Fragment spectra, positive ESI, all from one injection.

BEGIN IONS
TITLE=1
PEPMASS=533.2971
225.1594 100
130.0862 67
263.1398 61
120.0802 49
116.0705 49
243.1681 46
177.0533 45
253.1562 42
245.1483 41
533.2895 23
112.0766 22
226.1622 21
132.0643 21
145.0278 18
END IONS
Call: Ion formula probably C27H41N4O7+. RT = 3.9 min.
Assigned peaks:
533.2895 precursor
263.1398 C14H19N2O3+
253.1562 C16H19N3+•
245.1483 C11H21N2O4+
225.1594 C12H21N2O2+
177.0533 C10H9O3+
145.0278 C9H5O2+
132.0643 C5H10NO3+
130.0862 C6H12NO2+
120.0802 C8H10N+
116.0705 C5H10NO2+

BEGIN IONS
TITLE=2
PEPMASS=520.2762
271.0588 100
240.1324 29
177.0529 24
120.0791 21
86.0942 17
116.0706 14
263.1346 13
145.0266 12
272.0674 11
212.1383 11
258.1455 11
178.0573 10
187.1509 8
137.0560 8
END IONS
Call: Ion formula probably C25H38N5O7+. RT = 4.1 min.
Assigned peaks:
271.0588 C15H11O5+
263.1346 C9H19N4O5+
240.1324 C11H18N3O3+
212.1383 C10H18N3O2+
177.0529 C8H7N3O2+•
137.0560 C3H9N2O4+
116.0706 C5H10NO2+

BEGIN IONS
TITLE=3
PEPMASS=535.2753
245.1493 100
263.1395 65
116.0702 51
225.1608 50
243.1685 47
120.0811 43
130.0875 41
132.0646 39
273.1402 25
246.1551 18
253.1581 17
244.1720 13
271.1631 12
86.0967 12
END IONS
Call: Likely formula C26H38N4O8 ([M+H]+, ion C26H39N4O8+). Class: Polypeptides. RT = 3.9 min.
Assigned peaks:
273.1402 C7H21N4O7+
271.1631 C13H23N2O4+
263.1395 C14H19N2O3+
253.1581 C18H21O+
245.1493 C11H21N2O4+
243.1685 C12H23N2O3+
132.0646 C5H10NO3+
120.0811 C8H10N+
116.0702 C5H10NO2+
86.0967 C5H12N+

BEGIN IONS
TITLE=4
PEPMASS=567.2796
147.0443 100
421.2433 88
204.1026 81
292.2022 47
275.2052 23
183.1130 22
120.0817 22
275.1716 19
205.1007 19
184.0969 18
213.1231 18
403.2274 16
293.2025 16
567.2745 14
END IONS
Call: Ion formula probably C30H39N4O7+. RT = 3.8 min.
Assigned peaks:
567.2745 precursor
421.2433 C21H33N4O5+
403.2274 C27H31O3+
292.2022 C16H26N3O2+
275.1716 C11H23N4O4+
213.1231 C10H17N2O3+
205.1007 C16H13+
184.0969 C9H14NO3+
183.1130 C9H15N2O2+
147.0443 C9H7O2+

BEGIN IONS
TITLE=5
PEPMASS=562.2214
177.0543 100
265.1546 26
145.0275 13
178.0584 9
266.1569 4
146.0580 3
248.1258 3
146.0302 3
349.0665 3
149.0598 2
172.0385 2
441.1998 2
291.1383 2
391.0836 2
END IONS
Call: Ion formula probably C27H36N3O8S+. Class: Cinnamic acids and derivatives. RT = 3.5 min.
Assigned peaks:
265.1546 C14H21N2O3+
177.0543 C10H9O3+
145.0275 C9H5O2+

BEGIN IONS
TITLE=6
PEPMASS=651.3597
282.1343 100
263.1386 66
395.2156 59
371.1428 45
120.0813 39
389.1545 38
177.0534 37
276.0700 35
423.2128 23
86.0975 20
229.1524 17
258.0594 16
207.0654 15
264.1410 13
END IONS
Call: Likely formula C32H50N4O10 ([M+H]+, ion C32H51N4O10+). This scan alone may not settle the call. RT = 4.0 min.
Candidates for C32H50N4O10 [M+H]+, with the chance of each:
CC(C)CC(NC(=O)C(Cc1ccccc1)NCC(=O)C(O)C(O)C(O)CO)C(=O)NC(CC(C)C)C(=O)N1CCCC1C(=O)O (in silico): 0.14
something else: 0.86
Assigned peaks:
423.2128 C21H31N2O7+
395.2156 C20H31N2O6+
389.1545 C16H25N2O9+
371.1428 C16H23N2O8+
282.1343 C14H20NO5+
276.0700 C10H14NO8+
263.1386 C14H19N2O3+
258.0594 C10H12NO7+
177.0534 C10H9O3+
120.0813 C8H10N+

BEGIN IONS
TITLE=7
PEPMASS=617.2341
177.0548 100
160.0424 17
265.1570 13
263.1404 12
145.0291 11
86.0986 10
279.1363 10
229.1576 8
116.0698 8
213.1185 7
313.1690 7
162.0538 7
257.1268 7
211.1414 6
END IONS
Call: Ion formula probably C30H37N2O12+. RT = 3.6 min.
Assigned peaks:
313.1690 C22H21N2+
279.1363 C19H19O2+
265.1570 C19H21O+
257.1268 C15H17N2O2+
229.1576 C16H21O+
177.0548 C10H9O3+
162.0538 C9H8NO2+
116.0698 C5H10NO2+

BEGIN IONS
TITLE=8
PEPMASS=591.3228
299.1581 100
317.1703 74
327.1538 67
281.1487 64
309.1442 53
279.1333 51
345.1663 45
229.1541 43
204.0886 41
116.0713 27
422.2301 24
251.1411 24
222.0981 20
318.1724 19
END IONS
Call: Likely formula C26H46N4O11 ([M+H]+, ion C26H47N4O11+). RT = 3.6 min.
Assigned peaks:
422.2301 C23H34O7+•
345.1663 C15H25N2O7+
327.1538 C15H23N2O6+
317.1703 C14H25N2O6+
309.1442 C15H21N2O5+
299.1581 C14H23N2O5+
281.1487 C14H21N2O4+
279.1333 C14H19N2O4+
229.1541 C11H21N2O3+
222.0981 C11H14N2O3+•
204.0886 C11H12N2O2+•

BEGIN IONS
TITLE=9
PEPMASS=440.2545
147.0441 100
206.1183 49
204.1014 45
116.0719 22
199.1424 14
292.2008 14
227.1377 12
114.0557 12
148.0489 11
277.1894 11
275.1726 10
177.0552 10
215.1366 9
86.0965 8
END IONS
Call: Ion formula probably C25H34N3O4+. RT = 3.7 min.
Candidates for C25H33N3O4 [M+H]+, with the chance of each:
O=C(C=Cc1ccc(O)cc1)NCCCNCCCCNC(=O)CCc1ccc(O)cc1 (in silico): 0.16
something else: 0.84
Assigned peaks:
292.2008 C16H26N3O2+
277.1894 C16H25N2O2+
227.1377 C11H19N2O3+
204.1014 C12H14NO2+
199.1424 C10H19N2O2+
147.0441 C9H7O2+
86.0965 C5H12N+

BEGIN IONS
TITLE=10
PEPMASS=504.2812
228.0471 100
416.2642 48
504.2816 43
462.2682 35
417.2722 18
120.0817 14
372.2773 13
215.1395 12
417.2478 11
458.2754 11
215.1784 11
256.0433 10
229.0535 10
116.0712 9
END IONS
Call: Ion formula probably C25H38N5O6+. This spectrum alone may not be enough to confirm it. RT = 3.9 min.
Assigned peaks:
504.2816 precursor
462.2682 C23H36N5O5+ loss of C2H2O
458.2754 C24H36N5O4+ loss of CH2O2
417.2478 C22H33N4O4+ loss of C3H5NO2
416.2642 C22H34N5O3+ loss of C3H4O3
372.2773 C23H36N2O2+•
256.0433 C8H8N4O6+•
228.0471 C7H8N4O5+•
215.1784 C16H23+
215.1395 C10H19N2O3+
116.0712 C5H10NO2+

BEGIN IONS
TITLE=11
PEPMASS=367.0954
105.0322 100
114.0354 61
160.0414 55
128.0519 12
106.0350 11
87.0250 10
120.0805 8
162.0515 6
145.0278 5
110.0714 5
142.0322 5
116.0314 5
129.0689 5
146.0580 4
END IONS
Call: Ion formula probably C16H19N2O6S+. This scan alone may not settle the call. RT = 3.9 min

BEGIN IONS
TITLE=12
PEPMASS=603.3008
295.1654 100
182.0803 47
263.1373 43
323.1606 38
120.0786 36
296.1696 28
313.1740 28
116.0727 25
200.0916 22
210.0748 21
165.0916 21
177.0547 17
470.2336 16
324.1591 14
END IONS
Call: Ion formula probably C30H43N4O9+. RT = 4.0 min.
Assigned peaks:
470.2336 C21H34N4O8+•
324.1591 C20H22NO3+
323.1606 C16H23N2O5+
313.1740 C15H25N2O5+
295.1654 C15H23N2O4+
263.1373 C14H19N2O3+
210.0748 C10H12NO4+
200.0916 C9H14NO4+
182.0803 C9H12NO3+
177.0547 C10H9O3+

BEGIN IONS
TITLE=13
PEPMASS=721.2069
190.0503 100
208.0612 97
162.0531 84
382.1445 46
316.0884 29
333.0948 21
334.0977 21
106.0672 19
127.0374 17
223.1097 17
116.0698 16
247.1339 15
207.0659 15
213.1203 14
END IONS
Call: Fragments with one fitting formula: 116.0698 C5H10NO2+. No confident formula. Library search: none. RT = 3.5 min

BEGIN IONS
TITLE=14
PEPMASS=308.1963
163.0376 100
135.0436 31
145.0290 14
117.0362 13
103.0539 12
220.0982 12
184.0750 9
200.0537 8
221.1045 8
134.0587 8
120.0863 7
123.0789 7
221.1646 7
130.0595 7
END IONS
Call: Likely formula C16H25N3O3 ([M+H]+, ion C16H26N3O3+). RT = 3.6 min.
Candidates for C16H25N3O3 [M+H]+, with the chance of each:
N-caffeoylspermidine, NCCCCNCCCNC(=O)C=Cc1ccc(O)c(O)c1: 0.39
NCCCNCCCCNC(=O)C=Cc1ccc(O)c(O)c1 (in silico): 0.05
something else: 0.56
Assigned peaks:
221.1646 C13H21N2O+ loss of C3H5NO2
163.0376 C9H7O3+
145.0290 C9H5O2+
135.0436 C8H7O2+
134.0587 C8H8NO+
103.0539 C8H7+

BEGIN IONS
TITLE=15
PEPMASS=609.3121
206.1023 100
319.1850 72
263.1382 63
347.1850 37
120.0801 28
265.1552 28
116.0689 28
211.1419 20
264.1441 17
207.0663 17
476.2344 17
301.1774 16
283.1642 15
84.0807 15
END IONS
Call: Likely formula C29H44N4O10 ([M+H]+, ion C29H45N4O10+). This scan alone may not settle the call. RT = 3.7 min.
Assigned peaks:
476.2344 C21H36N2O10+•
347.1850 C20H27O5+
319.1850 C14H27N2O6+
283.1642 C14H23N2O4+
265.1552 C14H21N2O3+
263.1382 C14H19N2O3+
207.0663 C12H7N4+
206.1023 C8H16NO5+
120.0801 C8H10N+
84.0807 C5H10N+

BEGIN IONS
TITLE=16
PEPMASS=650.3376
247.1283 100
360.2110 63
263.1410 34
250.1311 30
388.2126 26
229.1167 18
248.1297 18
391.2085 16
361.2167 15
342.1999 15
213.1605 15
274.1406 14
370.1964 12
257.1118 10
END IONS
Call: Likely formula C31H47N5O10 ([M+H]+, ion C31H48N5O10+). Class: Carboxylic acids and derivatives. RT = 3.8 min.
Assigned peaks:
388.2126 C22H30NO5+
370.1964 C17H28N3O6+
360.2110 C16H30N3O6+
342.1999 C16H28N3O5+
257.1118 C11H17N2O5+
250.1311 C13H18N2O3+•
247.1283 C10H19N2O5+
229.1167 C10H17N2O4+

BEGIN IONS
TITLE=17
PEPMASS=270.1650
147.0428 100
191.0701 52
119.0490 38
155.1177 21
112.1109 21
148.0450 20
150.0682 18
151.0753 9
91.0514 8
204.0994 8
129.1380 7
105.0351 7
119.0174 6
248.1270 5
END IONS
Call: Fragments with one fitting formula: 155.1177 C8H15N2O+, 112.1109 C7H14N+. No confident formula. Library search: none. RT = 4.0 min

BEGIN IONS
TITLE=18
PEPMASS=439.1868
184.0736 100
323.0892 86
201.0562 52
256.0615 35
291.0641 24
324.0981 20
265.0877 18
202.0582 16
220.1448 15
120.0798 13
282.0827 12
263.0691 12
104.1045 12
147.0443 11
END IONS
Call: Fragments with one fitting formula: 120.0798 C8H10N+. No confident formula. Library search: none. RT = 3.6 min

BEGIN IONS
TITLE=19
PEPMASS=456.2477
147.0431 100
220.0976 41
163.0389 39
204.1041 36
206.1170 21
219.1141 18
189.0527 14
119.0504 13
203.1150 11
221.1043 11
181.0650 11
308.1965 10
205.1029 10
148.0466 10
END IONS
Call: Likely formula C25H33N3O5 ([M+H]+, ion C25H34N3O5+). RT = 3.5 min.
Candidates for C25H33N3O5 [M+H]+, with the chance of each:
O=C(C=Cc1ccc(O)cc1)NCCCNCCCCNC(=O)CCc1ccc(O)c(O)c1 (in silico): 0.11
NCCCNCCCCN(C(=O)C=Cc1ccc(O)cc1)C(=O)CCc1ccc(O)c(O)c1: 0.04
something else: 0.85
Assigned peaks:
308.1965 C16H26N3O3+
221.1043 C12H15NO3+•
206.1170 C12H16NO2+
189.0527 C9H7N3O2+•
181.0650 C13H9O+
163.0389 C9H7O3+
147.0431 C9H7O2+

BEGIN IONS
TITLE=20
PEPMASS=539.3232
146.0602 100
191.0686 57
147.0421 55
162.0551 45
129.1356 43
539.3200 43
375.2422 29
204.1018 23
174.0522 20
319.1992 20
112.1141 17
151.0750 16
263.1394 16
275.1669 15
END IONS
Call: Likely formula C30H42N4O5 ([M+H]+, ion C30H43N4O5+). This scan alone may not settle the call. RT = 3.9 min.
Candidates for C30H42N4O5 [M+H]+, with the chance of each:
COc1ccc(C=CC(=O)N2CCCCNCCCNC(c3ccc(O)cc3)CC(=O)NCCC2)cc1OC (in silico): 0.11
something else: 0.89
Assigned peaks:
539.3200 precursor
375.2422 C25H31N2O+
319.1992 C18H27N2O3+
275.1669 C20H21N+•
263.1394 C14H19N2O3+
204.1018 C12H14NO2+
191.0686 C9H9N3O2+•
162.0551 C9H8NO2+
151.0750 C9H11O2+
147.0421 C7H5N3O+•
146.0602 C9H8NO+

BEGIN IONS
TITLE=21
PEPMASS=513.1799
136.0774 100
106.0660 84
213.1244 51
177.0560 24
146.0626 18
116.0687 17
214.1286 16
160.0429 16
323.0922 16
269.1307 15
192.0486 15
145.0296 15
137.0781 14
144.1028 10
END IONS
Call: No confident formula. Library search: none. RT = 3.9 min

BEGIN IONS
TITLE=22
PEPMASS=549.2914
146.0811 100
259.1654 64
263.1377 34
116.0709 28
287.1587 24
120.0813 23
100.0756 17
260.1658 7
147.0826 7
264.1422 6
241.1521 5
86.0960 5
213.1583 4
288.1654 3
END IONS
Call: Ion formula probably C27H41N4O8+. RT = 3.7 min.
Assigned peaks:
287.1587 C13H23N2O5+
263.1377 C14H19N2O3+
259.1654 C12H23N2O4+
213.1583 C11H21N2O2+
146.0811 C6H12NO3+
120.0813 C8H10N+
116.0709 C5H10NO2+
100.0756 C5H10NO+
86.0960 C5H12N+

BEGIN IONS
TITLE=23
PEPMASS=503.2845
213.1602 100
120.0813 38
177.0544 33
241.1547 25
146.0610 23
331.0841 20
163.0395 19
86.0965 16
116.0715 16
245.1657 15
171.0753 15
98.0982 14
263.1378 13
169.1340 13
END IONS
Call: Ion formula probably C26H39N4O6+. This scan alone may not settle the call. RT = 4.0 min.
Assigned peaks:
263.1378 C14H19N2O3+
241.1547 C12H21N2O3+
213.1602 C11H21N2O2+
177.0544 C10H9O3+
171.0753 C7H11N2O3+
169.1340 C9H17N2O+
163.0395 C9H7O3+
120.0813 C8H10N+
86.0965 C5H12N+

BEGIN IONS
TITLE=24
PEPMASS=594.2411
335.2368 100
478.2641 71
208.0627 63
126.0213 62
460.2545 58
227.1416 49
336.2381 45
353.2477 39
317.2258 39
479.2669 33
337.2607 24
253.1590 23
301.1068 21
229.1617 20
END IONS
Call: Likely formula C26H43NO10S2 ([M+H]+, ion C26H44NO10S2+). Class: Steroids and steroid derivatives. RT = 4.0 min.
Assigned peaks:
353.2477 C24H33O2+
337.2607 C20H35NO3+•
335.2368 C24H31O+
317.2258 C24H29+
253.1590 C18H21O+
229.1617 C13H25OS+
227.1416 C16H19O+
208.0627 C7H14NO4S+
126.0213 C2H8NO3S+

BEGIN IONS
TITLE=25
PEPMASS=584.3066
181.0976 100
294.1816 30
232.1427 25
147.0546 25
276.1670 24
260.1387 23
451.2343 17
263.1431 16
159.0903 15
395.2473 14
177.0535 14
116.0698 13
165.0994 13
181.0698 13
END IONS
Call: Fragments with one fitting formula: 116.0698 C5H10NO2+. No confident formula. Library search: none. RT = 3.9 min

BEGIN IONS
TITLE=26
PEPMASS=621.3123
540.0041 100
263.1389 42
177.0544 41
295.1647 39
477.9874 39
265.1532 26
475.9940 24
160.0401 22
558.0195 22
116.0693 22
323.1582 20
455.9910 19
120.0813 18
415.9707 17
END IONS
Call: Ion formula probably C30H45N4O10+. Another ion of the same compound would help confirm this. RT = 3.6 min

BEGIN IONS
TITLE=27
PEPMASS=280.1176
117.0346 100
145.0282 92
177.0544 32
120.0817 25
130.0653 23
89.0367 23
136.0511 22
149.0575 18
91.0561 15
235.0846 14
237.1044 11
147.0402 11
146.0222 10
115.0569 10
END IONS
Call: Likely formula C14H17NO5 ([M+H]+, ion C14H18NO5+). RT = 3.5 min

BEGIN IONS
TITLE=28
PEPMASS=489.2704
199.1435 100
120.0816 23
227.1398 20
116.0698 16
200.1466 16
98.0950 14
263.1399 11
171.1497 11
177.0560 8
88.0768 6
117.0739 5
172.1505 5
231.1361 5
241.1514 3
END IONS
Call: Ion formula probably C25H37N4O6+. RT = 3.6 min.
Assigned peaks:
263.1399 C17H17N3+•
227.1398 C14H17N3+•
199.1435 C10H19N2O2+
116.0698 C5H10NO2+

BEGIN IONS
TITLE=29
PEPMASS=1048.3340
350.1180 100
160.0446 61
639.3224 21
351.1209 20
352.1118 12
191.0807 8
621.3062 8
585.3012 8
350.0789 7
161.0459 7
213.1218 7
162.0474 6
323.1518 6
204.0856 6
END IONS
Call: [M+H]+ of C48H57N9O12S3; probably CC1(C)SC(C(NC(=O)C(N)c2ccccc2)C(=O)NC(C(=O)NC(C(=O)NC(C(=O)NC2C(=O)N3C2SC(C)(C)C3C(=O)O)c2ccccc2)C2NC(C(=O)O)C(C)(C)S2)c2ccccc2)NC1C(=O)O or a near isomer. RT = 3.6 min.
Candidates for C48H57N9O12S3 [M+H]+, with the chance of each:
CC1(C)SC(C(NC(=O)C(N)c2ccccc2)C(=O)NC(C(=O)NC(C(=O)NC(C(=O)NC2C(=O)N3C2SC(C)(C)C3C(=O)O)c2ccccc2)C2NC(C(=O)O)C(C)(C)S2)c2ccccc2)NC1C(=O)O: 0.70
something else: 0.30
Assigned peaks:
213.1218 C10H17N2O3+
204.0856 C8H14NO5+

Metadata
Species: Mus musculus
Mass spectrometer: maXis
Preparation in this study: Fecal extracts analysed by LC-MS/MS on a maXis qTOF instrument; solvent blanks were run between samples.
Method: maXis qTOF, LC-MS/MS
Treatment: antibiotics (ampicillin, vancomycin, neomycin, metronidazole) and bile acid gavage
Time: week 1
Material: feces
Title: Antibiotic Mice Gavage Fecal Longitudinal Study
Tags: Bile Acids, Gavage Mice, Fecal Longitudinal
